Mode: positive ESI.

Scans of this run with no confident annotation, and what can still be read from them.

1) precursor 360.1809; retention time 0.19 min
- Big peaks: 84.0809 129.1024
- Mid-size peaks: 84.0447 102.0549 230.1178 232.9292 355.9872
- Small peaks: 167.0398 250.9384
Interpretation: Fragments with one fitting formula: 129.1024 C6H13N2O+, 102.0549 C4H8NO2+, 84.0809 C5H10N+, 84.0447 C4H6NO+. No formula scored well. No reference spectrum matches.

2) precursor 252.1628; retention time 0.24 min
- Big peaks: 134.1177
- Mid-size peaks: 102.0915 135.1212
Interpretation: Tentative formulas, best first: C11H26NO3S+ (70% of fragment height). Top candidate: [M+H]+ of C11H25NO3S. Assuming C11H26NO3S+: fragment formulas: 134.1177 C6H16NO2+, 102.0915 C5H12NO+. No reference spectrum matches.

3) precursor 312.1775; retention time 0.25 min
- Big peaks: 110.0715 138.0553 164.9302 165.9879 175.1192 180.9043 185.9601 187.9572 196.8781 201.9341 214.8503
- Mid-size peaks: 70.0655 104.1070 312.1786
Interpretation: Best ion formula, uncertain: C12H22N7O3+. Some main peaks are unassigned, so the spectrum may be mixed.
